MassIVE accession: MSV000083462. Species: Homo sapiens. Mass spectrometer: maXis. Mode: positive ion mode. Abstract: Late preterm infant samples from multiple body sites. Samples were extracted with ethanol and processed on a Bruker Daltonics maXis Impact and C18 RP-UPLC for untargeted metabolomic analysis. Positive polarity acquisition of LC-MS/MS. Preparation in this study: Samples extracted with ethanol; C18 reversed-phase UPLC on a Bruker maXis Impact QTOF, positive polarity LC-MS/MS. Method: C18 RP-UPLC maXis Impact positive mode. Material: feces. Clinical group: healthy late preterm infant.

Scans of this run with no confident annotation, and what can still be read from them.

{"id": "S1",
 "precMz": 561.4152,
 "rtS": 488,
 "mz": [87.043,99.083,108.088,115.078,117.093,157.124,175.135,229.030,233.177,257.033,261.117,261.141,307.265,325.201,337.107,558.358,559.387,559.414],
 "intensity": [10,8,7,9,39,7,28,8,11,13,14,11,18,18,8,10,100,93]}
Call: Fragments with one fitting formula: 157.124 C9H17O2+, 117.093 C6H13O2+, 87.043 C4H7O2+. Formula: undetermined. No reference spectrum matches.

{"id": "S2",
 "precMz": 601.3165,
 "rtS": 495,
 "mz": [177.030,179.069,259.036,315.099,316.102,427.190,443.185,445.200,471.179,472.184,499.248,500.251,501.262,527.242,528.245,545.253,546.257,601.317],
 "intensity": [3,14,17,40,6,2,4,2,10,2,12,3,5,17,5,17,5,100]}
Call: C28H51NaO10P+; most likely C28H51O10P as [M+Na]+. No structure assigned. A better scan would help confirm this.
Peak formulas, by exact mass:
- 471.179 = C20H33NaO9P+
- 527.242 = C24H41NaO9P+ loss of C4H10O
- 545.253 = C24H43NaO10P+ loss of C4H8
- 601.317 = precursor

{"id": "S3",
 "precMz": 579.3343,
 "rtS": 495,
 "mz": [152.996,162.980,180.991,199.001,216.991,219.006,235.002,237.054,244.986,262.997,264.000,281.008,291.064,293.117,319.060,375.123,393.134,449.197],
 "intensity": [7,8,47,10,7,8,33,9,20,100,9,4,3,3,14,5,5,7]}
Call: C28H52O10P+; most likely C28H51O10P as [M+H]+. No structure assigned. A better scan would help confirm this.
Peak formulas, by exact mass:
- 152.996 = C3H6O5P+
- 162.980 = C4H4O5P+
- 180.991 = C4H6O6P+
- 216.991 = C7H6O6P+
- 244.986 = C8H6O7P+
- 393.134 = C16H26O9P+
- 449.197 = C20H34O9P+
Chance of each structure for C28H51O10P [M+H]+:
- CCCCOC(=O)CC(C(=O)OCCCC)P(=O)(OCCCC)C(CC(=O)OCCCC)C(=O)OCCCC (in silico) (0.13)
- not listed (0.87)

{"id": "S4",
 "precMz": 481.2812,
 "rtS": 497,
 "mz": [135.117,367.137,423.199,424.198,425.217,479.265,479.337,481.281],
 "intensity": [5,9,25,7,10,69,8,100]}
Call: Tentative composition C32H37N2O2+. A better scan would help confirm this.

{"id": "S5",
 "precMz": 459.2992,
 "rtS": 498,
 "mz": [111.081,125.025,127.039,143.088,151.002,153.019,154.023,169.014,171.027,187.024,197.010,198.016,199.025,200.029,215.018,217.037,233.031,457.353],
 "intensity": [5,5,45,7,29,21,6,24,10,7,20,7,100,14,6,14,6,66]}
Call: C24H43O8+; most likely C24H42O8 as [M+H]+. No structure assigned. A better scan would help confirm this.
Peak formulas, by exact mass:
- 111.081 = C7H11O+
- 125.025 = C6H5O3+
- 127.039 = C6H7O3+
- 153.019 = C7H5O4+
- 169.014 = C7H5O5+
- 171.027 = C7H7O5+
- 187.024 = C7H7O6+
- 197.010 = C8H5O6+
- 199.025 = C8H7O6+
- 215.018 = C8H7O7+
- 217.037 = C8H9O7+
- 233.031 = C8H9O8+
Chance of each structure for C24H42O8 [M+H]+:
- tetrabutyl butane-1,2,3,4-tetracarboxylate, CCCCOC(=O)CC(C(=O)OCCCC)C(CC(=O)OCCCC)C(=O)OCCCC (0.27)
- tetrakis(2-methylpropyl) butane-1,2,3,4-tetracarboxylate, CC(C)COC(=O)CC(C(=O)OCC(C)C)C(CC(=O)OCC(C)C)C(=O)OCC(C)C (0.09)
- tetrabutan-2-yl butane-1,2,3,4-tetracarboxylate, CCC(C)OC(=O)CC(C(=O)OC(C)CC)C(CC(=O)OC(C)CC)C(=O)OC(C)CC (0.03)
- not listed (0.61)

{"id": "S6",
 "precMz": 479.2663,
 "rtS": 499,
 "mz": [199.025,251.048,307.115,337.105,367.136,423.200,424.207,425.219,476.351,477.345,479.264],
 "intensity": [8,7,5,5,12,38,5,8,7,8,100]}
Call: Losses from the precursor: C4H8 to 423.200. Formula candidates: C26H39O8+ (75% of fragment height). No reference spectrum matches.

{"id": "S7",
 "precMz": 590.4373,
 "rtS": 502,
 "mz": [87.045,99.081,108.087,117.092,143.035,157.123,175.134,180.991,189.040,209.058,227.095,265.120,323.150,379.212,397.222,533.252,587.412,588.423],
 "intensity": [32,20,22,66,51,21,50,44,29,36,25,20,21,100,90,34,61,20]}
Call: Fragments with one fitting formula: 87.045 C4H7O2+. Formula candidates: C30H60N3O8+ (78% of fragment height). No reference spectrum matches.

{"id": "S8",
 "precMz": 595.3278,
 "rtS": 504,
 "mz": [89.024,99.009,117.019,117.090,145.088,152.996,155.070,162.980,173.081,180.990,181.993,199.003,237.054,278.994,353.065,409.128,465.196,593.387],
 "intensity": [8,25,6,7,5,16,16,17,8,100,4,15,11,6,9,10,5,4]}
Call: Tentative composition C28H52O11P+.
Peak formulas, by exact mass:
- 89.024 = C3H5O3+
- 99.009 = C4H3O3+
- 117.019 = C4H5O4+
- 117.090 = C6H13O2+
- 145.088 = C7H13O3+
- 152.996 = C3H6O5P+
- 155.070 = C8H11O3+
- 162.980 = C4H4O5P+
- 173.081 = C8H13O4+
- 180.990 = C4H6O6P+
- 353.065 = C12H18O10P+
- 409.128 = C16H26O10P+

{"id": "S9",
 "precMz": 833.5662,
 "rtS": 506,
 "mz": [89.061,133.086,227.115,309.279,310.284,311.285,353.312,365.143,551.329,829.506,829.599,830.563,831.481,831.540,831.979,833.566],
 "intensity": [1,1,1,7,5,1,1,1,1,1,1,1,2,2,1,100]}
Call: C42H82NaO14+; most likely C42H82O14 as [M+Na]+. No structure assigned. This ion alone may not settle the call.
Peak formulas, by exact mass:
- 89.061 = C4H9O2+
- 133.086 = C6H13O3+
- 227.115 = C8H19O7+
- 833.566 = precursor

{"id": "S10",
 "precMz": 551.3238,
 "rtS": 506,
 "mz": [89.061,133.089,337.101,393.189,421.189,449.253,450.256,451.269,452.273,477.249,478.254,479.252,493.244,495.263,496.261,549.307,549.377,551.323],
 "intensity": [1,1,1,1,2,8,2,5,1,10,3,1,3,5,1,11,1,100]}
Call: Tentative composition C33H44FN2O4+. A better scan would help confirm this.
Peak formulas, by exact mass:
- 337.101 = C19H14FN2O3+
- 393.189 = C25H26FO3+
- 421.189 = C25H26FN2O3+
- 449.253 = C29H34FO3+
- 477.249 = C30H34FO4+ loss of C3H10N2
- 495.263 = C29H36FN2O4+ loss of C4H8
- 551.323 = precursor
Chance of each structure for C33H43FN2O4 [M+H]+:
- Cc1nc2c(cc(C3CCC(C)(C)CC3)n2C)c(-c2cc(F)c3c(c2C)CCCO3)c1C(OC(C)(C)C)C(=O)O (0.27)
- not listed (0.73)

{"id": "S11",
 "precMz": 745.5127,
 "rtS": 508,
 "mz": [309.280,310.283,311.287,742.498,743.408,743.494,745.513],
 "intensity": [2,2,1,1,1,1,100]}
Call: Ion formula C38H74NaO12+; adduct and structure open. This ion alone may not settle the call.

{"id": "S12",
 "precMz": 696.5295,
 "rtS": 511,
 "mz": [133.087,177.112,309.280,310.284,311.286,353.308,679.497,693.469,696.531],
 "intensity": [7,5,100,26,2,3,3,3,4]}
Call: [M+NH4]+ of C36H70O11; a weak lead is CCCCCCCCC=CCCCCCCCC(=O)OCCOCCOCCOCCOCCOCCOCCOCCOCCO or something close to it.
Peak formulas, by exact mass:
- 133.087 = C6H13O3+
- 177.112 = C8H17O4+
- 309.280 = C20H37O2+
- 696.531 = precursor
Chance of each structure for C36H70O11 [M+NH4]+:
- CCCCCCCCC=CCCCCCCCC(=O)OCCOCCOCCOCCOCCOCCOCCOCCOCCO (0.56)
- not listed (0.44)

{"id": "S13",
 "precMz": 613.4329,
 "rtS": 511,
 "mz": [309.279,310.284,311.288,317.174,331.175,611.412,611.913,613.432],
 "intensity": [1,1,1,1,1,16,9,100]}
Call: Tentative composition C32H62NaO9+. This ion alone may not settle the call.

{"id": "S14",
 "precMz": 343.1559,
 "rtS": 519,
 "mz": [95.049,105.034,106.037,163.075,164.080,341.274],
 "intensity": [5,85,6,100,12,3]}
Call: [M+H]+ of C20H22O5; best candidate, uncertain: Di(propylene glycol) dibenzoate, CC(COCC(C)OC(=O)c1ccccc1)OC(=O)c1ccccc1. Likely class: Benzene and substituted derivatives.
Peak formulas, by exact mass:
- 95.049 = C6H7O+
- 105.034 = C7H5O+
- 163.075 = C10H11O2+
Chance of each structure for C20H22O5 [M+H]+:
- Di(propylene glycol) dibenzoate, CC(COCC(C)OC(=O)c1ccccc1)OC(=O)c1ccccc1 (0.61)
- 2-(2-benzoyloxypropoxy)propyl benzoate, CC(COC(=O)c1ccccc1)OCC(C)OC(=O)c1ccccc1 (0.11)
- 3-(3-benzoyloxypropoxy)propyl benzoate, O=C(OCCCOCCCOC(=O)c1ccccc1)c1ccccc1 (0.10)
- 2-(1-benzoyloxypropan-2-yloxy)propyl benzoate, CC(COC(=O)c1ccccc1)OC(C)COC(=O)c1ccccc1 (0.09)
- not listed (0.09)

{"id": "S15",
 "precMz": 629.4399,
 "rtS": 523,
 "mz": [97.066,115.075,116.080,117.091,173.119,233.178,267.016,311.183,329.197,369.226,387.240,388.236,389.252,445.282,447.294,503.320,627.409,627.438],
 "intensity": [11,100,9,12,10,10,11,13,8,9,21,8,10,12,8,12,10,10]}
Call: Tentative composition C36H62NaO7+. A better scan would help confirm this.
Peak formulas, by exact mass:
- 97.066 = C6H9O+
- 115.075 = C6H11O2+
- 117.091 = C6H13O2+
- 173.119 = C9H17O3+
